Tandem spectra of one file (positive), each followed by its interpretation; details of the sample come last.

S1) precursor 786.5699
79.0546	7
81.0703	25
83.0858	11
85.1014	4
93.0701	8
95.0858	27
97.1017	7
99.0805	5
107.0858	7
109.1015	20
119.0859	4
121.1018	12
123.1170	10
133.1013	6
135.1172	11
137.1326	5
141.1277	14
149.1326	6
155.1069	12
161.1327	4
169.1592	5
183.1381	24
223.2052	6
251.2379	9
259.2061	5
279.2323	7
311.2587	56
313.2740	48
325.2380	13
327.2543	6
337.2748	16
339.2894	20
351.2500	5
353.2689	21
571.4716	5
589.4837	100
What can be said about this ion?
By mass alone: 169.1592 C11H21O+, 155.1069 C9H15O2+, 149.1326 C11H17+, 141.1277 C9H17O+, 137.1326 C10H17+, 135.1172 C10H15+, 133.1013 C10H13+, 123.1170 C9H15+, 121.1018 C9H13+, 109.1015 C8H13+, 107.0858 C8H11+, 97.1017 C7H13+, 95.0858 C7H11+, 93.0701 C7H9+, 83.0858 C6H11+, 81.0703 C6H9+, 79.0546 C6H7+. Eluted at 9.4 min.

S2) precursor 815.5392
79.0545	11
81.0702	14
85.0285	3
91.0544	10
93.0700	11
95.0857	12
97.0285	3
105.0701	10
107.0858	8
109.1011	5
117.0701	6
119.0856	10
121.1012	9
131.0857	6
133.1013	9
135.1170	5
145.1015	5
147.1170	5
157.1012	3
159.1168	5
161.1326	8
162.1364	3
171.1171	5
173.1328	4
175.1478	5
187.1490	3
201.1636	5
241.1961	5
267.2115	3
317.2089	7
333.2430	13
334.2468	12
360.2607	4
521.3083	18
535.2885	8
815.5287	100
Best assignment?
By mass alone: 173.1328 C13H17+, 171.1171 C13H15+, 161.1326 C12H17+, 159.1168 C12H15+, 157.1012 C12H13+, 147.1170 C11H15+, 145.1015 C11H13+, 135.1170 C10H15+, 133.1013 C10H13+, 131.0857 C10H11+, 121.1012 C9H13+, 119.0856 C9H11+, 117.0701 C9H9+, 109.1011 C8H13+, 107.0858 C8H11+, 105.0701 C8H9+, 97.0285 C5H5O2+, 95.0857 C7H11+, 93.0700 C7H9+, 91.0544 C7H7+, 85.0285 C4H5O2+, 81.0702 C6H9+, 79.0545 C6H7+. Possible markers: 91.0544 (benzyl or tropylium). Eluted at 9.2 min.

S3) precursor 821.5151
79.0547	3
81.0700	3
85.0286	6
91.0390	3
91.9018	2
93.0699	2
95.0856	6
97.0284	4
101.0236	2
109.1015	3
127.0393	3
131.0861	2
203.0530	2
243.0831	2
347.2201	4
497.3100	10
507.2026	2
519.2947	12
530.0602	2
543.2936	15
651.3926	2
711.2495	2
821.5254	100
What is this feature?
By mass alone: 131.0861 C10H11+, 127.0393 C6H7O3+, 109.1015 C8H13+, 101.0236 C4H5O3+, 97.0284 C5H5O2+, 95.0856 C7H11+, 93.0699 C7H9+, 91.0390 C3H7O3+, 85.0286 C4H5O2+, 81.0700 C6H9+, 79.0547 C6H7+. Eluted at 9.6 min.

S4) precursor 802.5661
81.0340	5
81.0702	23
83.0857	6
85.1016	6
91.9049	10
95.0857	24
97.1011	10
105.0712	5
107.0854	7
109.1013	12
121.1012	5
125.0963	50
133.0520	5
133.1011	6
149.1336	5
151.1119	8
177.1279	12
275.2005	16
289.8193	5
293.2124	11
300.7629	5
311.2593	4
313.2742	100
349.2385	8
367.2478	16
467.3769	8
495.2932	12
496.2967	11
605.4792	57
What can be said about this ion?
By mass alone: 151.1119 C10H15O+, 133.1011 C10H13+, 125.0963 C8H13O+, 109.1013 C8H13+, 107.0854 C8H11+, 97.1011 C7H13+, 95.0857 C7H11+, 85.1016 C6H13+, 83.0857 C6H11+, 81.0702 C6H9+. Eluted at 9.2 min.

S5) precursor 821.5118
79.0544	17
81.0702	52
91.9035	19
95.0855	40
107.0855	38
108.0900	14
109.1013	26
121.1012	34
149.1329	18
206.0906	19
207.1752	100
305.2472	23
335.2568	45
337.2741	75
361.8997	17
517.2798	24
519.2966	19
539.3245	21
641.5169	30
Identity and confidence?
By mass alone: 149.1329 C11H17+, 121.1012 C9H13+, 109.1013 C8H13+, 107.0855 C8H11+, 95.0855 C7H11+, 81.0702 C6H9+, 79.0544 C6H7+. Eluted at 9.7 min.

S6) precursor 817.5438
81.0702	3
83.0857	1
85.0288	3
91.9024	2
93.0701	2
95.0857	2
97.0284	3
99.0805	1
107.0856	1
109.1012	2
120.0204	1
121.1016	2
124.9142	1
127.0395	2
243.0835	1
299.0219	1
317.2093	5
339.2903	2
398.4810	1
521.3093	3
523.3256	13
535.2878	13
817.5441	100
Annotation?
By mass alone: 127.0395 C6H7O3+, 121.1016 C9H13+, 109.1012 C8H13+, 107.0856 C8H11+, 99.0805 C6H11O+, 97.0284 C5H5O2+, 95.0857 C7H11+, 93.0701 C7H9+, 85.0288 C4H5O2+, 83.0857 C6H11+, 81.0702 C6H9+. Eluted at 9.7 min.

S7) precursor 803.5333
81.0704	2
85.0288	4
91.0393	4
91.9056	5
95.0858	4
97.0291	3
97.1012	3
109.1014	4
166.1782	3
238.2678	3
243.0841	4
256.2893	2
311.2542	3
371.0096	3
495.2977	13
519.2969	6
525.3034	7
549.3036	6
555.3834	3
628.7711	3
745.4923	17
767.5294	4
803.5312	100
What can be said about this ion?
By mass alone: 109.1014 C8H13+, 97.1012 C7H13+, 97.0291 C5H5O2+, 95.0858 C7H11+, 91.0393 C3H7O3+, 85.0288 C4H5O2+, 81.0704 C6H9+. Eluted at 9.5 min.

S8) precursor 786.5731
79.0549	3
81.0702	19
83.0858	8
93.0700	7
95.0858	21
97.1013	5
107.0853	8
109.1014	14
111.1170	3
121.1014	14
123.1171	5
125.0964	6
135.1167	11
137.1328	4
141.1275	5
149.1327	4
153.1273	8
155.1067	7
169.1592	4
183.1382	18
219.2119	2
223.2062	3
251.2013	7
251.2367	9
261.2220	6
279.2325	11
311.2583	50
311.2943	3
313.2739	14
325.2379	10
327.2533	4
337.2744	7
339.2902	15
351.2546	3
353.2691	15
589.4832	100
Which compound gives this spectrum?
By mass alone: 155.1067 C9H15O2+, 153.1273 C10H17O+, 135.1167 C10H15+, 125.0964 C8H13O+, 121.1014 C9H13+, 109.1014 C8H13+, 107.0853 C8H11+, 97.1013 C7H13+, 95.0858 C7H11+, 93.0700 C7H9+, 83.0858 C6H11+, 81.0702 C6H9+. Eluted at 9.5 min.

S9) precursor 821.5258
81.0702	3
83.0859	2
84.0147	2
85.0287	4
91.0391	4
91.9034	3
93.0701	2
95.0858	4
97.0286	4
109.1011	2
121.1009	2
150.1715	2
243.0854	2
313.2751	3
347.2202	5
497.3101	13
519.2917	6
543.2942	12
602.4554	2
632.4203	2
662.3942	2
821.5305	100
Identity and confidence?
By mass alone: 121.1009 C9H13+, 109.1011 C8H13+, 97.0286 C5H5O2+, 95.0858 C7H11+, 93.0701 C7H9+, 91.0391 C3H7O3+, 85.0287 C4H5O2+, 83.0859 C6H11+, 81.0702 C6H9+. Eluted at 9.7 min.

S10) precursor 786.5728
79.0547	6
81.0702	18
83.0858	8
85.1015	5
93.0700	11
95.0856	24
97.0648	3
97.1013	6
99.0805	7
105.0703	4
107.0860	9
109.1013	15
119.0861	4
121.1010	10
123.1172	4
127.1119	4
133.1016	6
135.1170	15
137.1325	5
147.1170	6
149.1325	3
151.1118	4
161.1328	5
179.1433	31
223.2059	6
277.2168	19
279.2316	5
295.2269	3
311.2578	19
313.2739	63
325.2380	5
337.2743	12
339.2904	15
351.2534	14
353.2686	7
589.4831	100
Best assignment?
By mass alone: 147.1170 C11H15+, 135.1170 C10H15+, 133.1016 C10H13+, 121.1010 C9H13+, 109.1013 C8H13+, 107.0860 C8H11+, 99.0805 C6H11O+, 97.1013 C7H13+, 95.0856 C7H11+, 93.0700 C7H9+, 85.1015 C6H13+, 83.0858 C6H11+, 81.0702 C6H9+, 79.0547 C6H7+. Eluted at 9.6 min.

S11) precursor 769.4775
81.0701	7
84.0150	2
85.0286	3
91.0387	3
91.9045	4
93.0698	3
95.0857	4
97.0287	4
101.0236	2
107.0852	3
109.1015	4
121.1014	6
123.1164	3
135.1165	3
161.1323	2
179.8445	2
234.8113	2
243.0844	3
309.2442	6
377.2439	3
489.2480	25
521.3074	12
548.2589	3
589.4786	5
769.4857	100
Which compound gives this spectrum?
By mass alone: 161.1323 C12H17+, 135.1165 C10H15+, 123.1164 C9H15+, 121.1014 C9H13+, 109.1015 C8H13+, 107.0852 C8H11+, 101.0236 C4H5O3+, 97.0287 C5H5O2+, 95.0857 C7H11+, 93.0698 C7H9+, 91.0387 C3H7O3+, 85.0286 C4H5O2+, 81.0701 C6H9+. Eluted at 9.4 min.

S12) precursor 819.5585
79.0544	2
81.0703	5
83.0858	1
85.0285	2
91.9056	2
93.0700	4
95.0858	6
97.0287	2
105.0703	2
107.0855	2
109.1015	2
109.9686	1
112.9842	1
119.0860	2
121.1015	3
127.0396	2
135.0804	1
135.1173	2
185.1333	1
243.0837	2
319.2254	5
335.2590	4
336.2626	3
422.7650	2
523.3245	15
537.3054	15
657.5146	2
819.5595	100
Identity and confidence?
By mass alone: 135.1173 C10H15+, 135.0804 C9H11O+, 127.0396 C6H7O3+, 121.1015 C9H13+, 119.0860 C9H11+, 109.1015 C8H13+, 107.0855 C8H11+, 105.0703 C8H9+, 97.0287 C5H5O2+, 95.0858 C7H11+, 93.0700 C7H9+, 85.0285 C4H5O2+, 83.0858 C6H11+, 81.0703 C6H9+, 79.0544 C6H7+. Eluted at 10.1 min.

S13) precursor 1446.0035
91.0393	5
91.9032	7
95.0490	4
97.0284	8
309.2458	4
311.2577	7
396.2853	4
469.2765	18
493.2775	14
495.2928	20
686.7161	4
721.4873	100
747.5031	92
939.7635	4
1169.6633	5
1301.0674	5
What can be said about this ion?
By mass alone: 97.0284 C5H5O2+, 91.0393 C3H7O3+. Eluted at 10.0 min.

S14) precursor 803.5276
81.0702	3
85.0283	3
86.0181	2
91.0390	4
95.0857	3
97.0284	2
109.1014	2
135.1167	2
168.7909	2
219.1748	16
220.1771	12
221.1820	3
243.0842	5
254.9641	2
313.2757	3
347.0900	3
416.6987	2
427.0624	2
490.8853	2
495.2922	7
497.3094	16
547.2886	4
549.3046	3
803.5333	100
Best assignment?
By mass alone: 135.1167 C10H15+, 109.1014 C8H13+, 97.0284 C5H5O2+, 95.0857 C7H11+, 91.0390 C3H7O3+, 85.0283 C4H5O2+, 81.0702 C6H9+. Eluted at 9.8 min.

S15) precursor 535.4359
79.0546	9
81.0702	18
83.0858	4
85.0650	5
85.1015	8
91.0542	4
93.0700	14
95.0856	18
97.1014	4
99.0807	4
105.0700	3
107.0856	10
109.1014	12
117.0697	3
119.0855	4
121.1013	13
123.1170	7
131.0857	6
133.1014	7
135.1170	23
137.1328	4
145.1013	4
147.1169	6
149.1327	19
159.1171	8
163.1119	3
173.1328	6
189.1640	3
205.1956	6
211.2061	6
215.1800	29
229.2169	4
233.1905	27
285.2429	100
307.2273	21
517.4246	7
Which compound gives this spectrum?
Likely formula C33H58O5 ([M+H]+, ion C33H59O5+). Class: Glycerolipids. Estimated probability 0.79. Eluted at 9.4 min.
Annotated peaks: 79.0546: C6H7+ | 81.0702: C6H9+ | 83.0858: C6H11+ | 85.0650: C5H9O+ | 85.1015: C6H13+ | 91.0542: C7H7+ | 93.0700: C7H9+ | 95.0856: C7H11+ | 97.1014: C7H13+ | 107.0856: C8H11+ | 109.1014: C8H13+ | 121.1013: C9H13+ | 123.1170: C9H15+ | 131.0857: C10H11+ | 133.1014: C10H13+ | 135.1170: C10H15+ | 145.1013: C11H13+ | 147.1169: C11H15+ | 149.1327: C11H17+ | 159.1171: C12H15+ | 173.1328: C13H17+ | 205.1956: C15H25+ | 211.2061: C14H27O+ | 215.1800: C16H23+ | 229.2169: C14H29O2+ | 233.1905: C16H25O+ | 285.2429: C17H33O3+ | 307.2273: C19H31O3+ | 517.4246: C33H57O4+

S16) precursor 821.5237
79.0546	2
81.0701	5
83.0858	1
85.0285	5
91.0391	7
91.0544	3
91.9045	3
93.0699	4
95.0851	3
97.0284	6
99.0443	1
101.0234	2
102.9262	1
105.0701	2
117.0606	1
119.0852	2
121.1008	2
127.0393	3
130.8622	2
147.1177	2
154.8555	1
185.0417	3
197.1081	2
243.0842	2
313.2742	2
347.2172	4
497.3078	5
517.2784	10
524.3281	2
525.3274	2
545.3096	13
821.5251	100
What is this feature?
By mass alone: 127.0393 C6H7O3+, 121.1008 C9H13+, 119.0852 C9H11+, 105.0701 C8H9+, 101.0234 C4H5O3+, 99.0443 C5H7O2+, 97.0284 C5H5O2+, 95.0851 C7H11+, 93.0699 C7H9+, 91.0544 C7H7+, 91.0391 C3H7O3+, 85.0285 C4H5O2+, 83.0858 C6H11+, 81.0701 C6H9+, 79.0546 C6H7+. Possible markers: 91.0544 (benzyl or tropylium). Eluted at 9.6 min.

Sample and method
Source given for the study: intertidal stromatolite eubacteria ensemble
Instrument: Q Exactive
Preparation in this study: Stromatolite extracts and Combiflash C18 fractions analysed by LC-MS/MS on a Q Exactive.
This injection: setting: intertidal pool
Study: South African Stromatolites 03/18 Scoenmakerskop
